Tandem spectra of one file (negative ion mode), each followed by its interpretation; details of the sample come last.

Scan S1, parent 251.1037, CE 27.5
strong (>30%): 251.104 [precursor] 221.093 [C11H13N2O3- (CH2O lost)] 73.041 [C2H5N2O- (C10H10O3 lost)]
medium (5-30%): 164.072 [C9H10NO2- (C3H5NO2 lost)] 147.045 [C9H7O2- (C3H8N2O2 lost)]
weak (<5%): 233.093 222.096 177.103 165.076 163.044 129.019 120.997 103.051 [C3H7N2O2- (C9H8O2 lost)] 101.024 96.960 91.056 87.009 85.030 72.009 71.025 71.014 69.951
Call: [M-H]- of C12H16N2O4; probably Ser-phe, NC(CO)C(=O)NC(Cc1ccccc1)C(=O)O or a near isomer. Class: Carboxylic acids and derivatives.
Ranked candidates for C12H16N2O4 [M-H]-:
- Ser-phe, NC(CO)C(=O)NC(Cc1ccccc1)C(=O)O 0.89
- something else 0.11

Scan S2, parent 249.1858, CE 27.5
strong (>30%): 249.186 [precursor]
weak (<5%): 247.169 231.175 [C16H23O- (H2O lost)] 205.196 [C15H25- (CO2 lost)] 83.050 [C5H7O- (C11H18O lost)] 71.014 [C3H3O2- (C13H22 lost)] 59.014 [C2H3O2- (C14H22 lost)]
Call: A weak lead: FA 16:3, C16H26O2, [M-H]-.

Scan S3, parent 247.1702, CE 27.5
strong (>30%): 247.170 [precursor]
weak (<5%): 231.139 [C15H19O2- (CH4 lost)] 184.002
Call: Tentative composition C16H23O2-.

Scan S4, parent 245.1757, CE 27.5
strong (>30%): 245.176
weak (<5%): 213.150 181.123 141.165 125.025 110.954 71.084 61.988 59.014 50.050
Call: Precursor loses CH4O to 213.150. By mass alone: 141.165 C10H21-, 59.014 C2H3O2-. No formula scored well. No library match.

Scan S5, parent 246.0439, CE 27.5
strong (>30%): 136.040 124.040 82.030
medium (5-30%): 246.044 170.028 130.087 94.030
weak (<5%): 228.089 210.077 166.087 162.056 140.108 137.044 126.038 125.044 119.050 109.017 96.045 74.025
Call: Tentative formulas, best first: C9H12NO5S- (87% of fragment height). If right, neutral C9H13NO5S, [M-H]-. If C9H12NO5S-: fragments: 170.028 C7H8NO2S-, 136.040 C7H6NO2-, 130.087 C6H12NO2-, 124.040 C6H6NO2-, 94.030 C5H4NO-, 82.030 C4H4NO-. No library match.

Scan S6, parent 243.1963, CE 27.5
strong (>30%): 243.196 [precursor] 59.014 [C2H3O2- (C12H24O lost)]
medium (5-30%): 61.988
weak (<5%): 225.113 200.057 197.906 110.025 99.926 60.017
Call: [M-H]- of C14H28O3; a weak lead is hydroxytetradecanoate, CCCCCCCCCCCC(O)CC(=O)O or something close to it.
Ranked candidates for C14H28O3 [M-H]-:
- hydroxytetradecanoate, CCCCCCCCCCCC(O)CC(=O)O 0.56
- something else 0.44

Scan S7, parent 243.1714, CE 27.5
strong (>30%): 243.171 [precursor] 130.087 [C6H12NO2- (C6H11NO lost)]
medium (5-30%): 199.182 [C11H23N2O- (CO2 lost)]
weak (<5%): 225.111 200.184 200.056 154.087 152.036 131.091 129.103 [C6H13N2O- (C6H10O2 lost)] 114.092 110.025 109.017 88.040 [C3H6NO2- (C9H17NO lost)] 87.010 82.066 82.030 69.924 66.035 59.014 58.030 57.034
Call: Likely formula C12H24N2O3 ([M-H]-, ion C12H23N2O3-). Class: Carboxylic acids and derivatives.
Ranked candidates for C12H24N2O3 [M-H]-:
- Leucylleucine, CC(C)CC(N)C(=O)NC(CC(C)C)C(=O)O 0.30
- H-Leu-Ile-OH, CCC(C)C(NC(=O)C(N)CC(C)C)C(=O)O 0.13
- H-Ile-Leu-OH, CCC(C)C(N)C(=O)NC(CC(C)C)C(=O)O 0.05
- Isoleucylisoleucine, CCC(C)C(N)C(=O)NC(C(=O)O)C(C)CC 0.04
- something else 0.48

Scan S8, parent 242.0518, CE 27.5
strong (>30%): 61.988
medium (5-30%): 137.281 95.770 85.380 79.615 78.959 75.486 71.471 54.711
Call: Tentative composition C6H12NO9-.

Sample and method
Source given for the study: Lycium chinense
Mass spectrometer: Q Exactive
Study: Reference metabolome of Lycium chinense, several tissues, redundant spectra removed
